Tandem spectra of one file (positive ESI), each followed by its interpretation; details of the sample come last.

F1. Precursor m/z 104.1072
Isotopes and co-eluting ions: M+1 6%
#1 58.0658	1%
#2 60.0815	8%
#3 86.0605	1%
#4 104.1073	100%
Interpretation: [M]+ of C5H14NO, probably Choline, C[N+](C)(C)CCO. Likely class: Organonitrogen compounds. RT = 10.2 min Collision energy 35.
Annotated peaks: 58.0658 C3H8N+ dimethyliminium; 60.0815 C3H10N+ protonated trimethylamine; 104.1073 precursor
Chance of each structure for C5H14NO [M]+: Choline, C[N+](C)(C)CCO: 0.89; none of these: 0.11

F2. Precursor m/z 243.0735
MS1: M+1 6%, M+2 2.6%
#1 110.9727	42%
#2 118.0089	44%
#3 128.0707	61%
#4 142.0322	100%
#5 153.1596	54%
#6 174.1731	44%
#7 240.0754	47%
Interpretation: Ion formula C6H16N2O6P+; adduct and structure open. A better scan would help confirm this. Some main peaks are unassigned, so the spectrum may be mixed. RT = 10.1 min Collision energy 35.

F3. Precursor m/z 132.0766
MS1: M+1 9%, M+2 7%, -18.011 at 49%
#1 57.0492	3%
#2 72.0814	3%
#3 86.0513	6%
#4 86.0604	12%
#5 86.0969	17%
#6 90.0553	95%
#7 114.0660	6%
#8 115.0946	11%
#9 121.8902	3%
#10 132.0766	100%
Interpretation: [M+H]+ of C4H9N3O2; best candidate, uncertain: Creatine, CN(CC(=O)O)C(=N)N. Likely class: Carboxylic acids and derivatives. RT = 10.0 min Collision energy 35.
Annotated peaks: 90.0553 C3H8NO2+ loss of CH2N2; 114.0660 C4H8N3O+ loss of H2O; 132.0766 precursor
Chance of each structure for C4H9N3O2 [M+H]+: Creatine, CN(CC(=O)O)C(=N)N: 0.67; none of these: 0.33

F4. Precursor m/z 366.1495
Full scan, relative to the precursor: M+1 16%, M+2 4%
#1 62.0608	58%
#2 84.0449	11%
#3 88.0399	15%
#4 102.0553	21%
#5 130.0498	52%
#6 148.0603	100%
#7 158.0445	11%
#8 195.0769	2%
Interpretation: Low-mass fragments fit 130.0498 C5H8NO3+, 102.0553 C4H8NO2+, 88.0399 C3H6NO2+, 84.0449 C4H6NO+, 62.0608 C2H8NO+. RT = 10.1 min Collision energy 35.

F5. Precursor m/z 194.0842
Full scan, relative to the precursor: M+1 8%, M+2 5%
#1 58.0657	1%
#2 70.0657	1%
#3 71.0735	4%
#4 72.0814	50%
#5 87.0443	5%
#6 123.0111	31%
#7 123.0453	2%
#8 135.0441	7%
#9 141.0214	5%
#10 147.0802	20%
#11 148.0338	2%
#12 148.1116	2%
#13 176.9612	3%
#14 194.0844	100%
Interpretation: Best ion formula, uncertain: C7H16NO3S+. RT = 10.0 min Collision energy 35.
Annotated peaks: 72.0814 C4H10N+ loss of C3H6O3S; 87.0443 C4H7O2+ loss of C3H9NOS; 123.0111 C3H7O3S+ loss of C4H9N; 194.0844 precursor

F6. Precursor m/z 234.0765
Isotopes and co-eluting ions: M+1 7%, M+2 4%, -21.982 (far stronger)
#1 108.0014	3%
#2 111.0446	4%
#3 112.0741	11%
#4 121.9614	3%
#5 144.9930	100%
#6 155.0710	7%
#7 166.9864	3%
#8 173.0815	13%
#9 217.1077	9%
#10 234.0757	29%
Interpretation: [M+Na]+ of C7H17NO4S; best candidate, uncertain: C[N+](C)(CCO)CCCS(=O)(=O)[O-]. Likely class: Organic sulfonic acids and derivatives. RT = 10.3 min Collision energy 35.
Annotated peaks: 112.0741 C4H11NNaO+ loss of C3H6O3S; 144.9930 C3H6NaO3S+ loss of C4H11NO; 234.0757 precursor
Chance of each structure for C7H17NO4S [M+Na]+: C[N+](C)(CCO)CCCS(=O)(=O)[O-]: 0.59; none of these: 0.41

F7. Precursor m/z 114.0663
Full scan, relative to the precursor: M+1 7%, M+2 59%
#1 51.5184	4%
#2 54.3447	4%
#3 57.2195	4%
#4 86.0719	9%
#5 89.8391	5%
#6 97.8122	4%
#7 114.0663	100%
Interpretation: Ion formula C4H8N3O+; adduct and structure open. A better scan would help confirm this. RT = 10.2 min Collision energy 35.

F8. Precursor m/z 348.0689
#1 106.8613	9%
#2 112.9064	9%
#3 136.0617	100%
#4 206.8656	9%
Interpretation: Ion C10H15N5O7P+, likely [M+H]+ of C10H14N5O7P; structure open. RT = 10.2 min Collision energy 35.
Annotated peaks: 136.0617 C5H6N5+
Chance of each structure for C10H14N5O7P [M+H]+: 2'-Adenylic acid, Nc1ncnc2c1ncn2C1OC(CO)C(O)C1OP(=O)(O)O: 0.26; adenosine 5'-monophosphate, Nc1ncnc2c1ncn2C1OC(COP(=O)(O)O)C(O)C1O: 0.04; 3'-AMP, Nc1ncnc2c1ncn2C1OC(CO)C(OP(=O)(O)O)C1O: 0.03; none of these: 0.67

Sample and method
Source: Mus musculus
Acquired on: Thermo Q Exactive Orbitrap
Study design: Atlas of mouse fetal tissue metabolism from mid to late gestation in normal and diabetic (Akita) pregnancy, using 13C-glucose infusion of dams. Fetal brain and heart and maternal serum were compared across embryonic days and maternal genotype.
Material: fetal brain
Health: diabetic pregnancy (hyperglycemic)
Time: embryonic day 18
Treatment: 13C-glucose infusion of dam for 3 hours
Genotype: Akita diabetic dam
Dataset: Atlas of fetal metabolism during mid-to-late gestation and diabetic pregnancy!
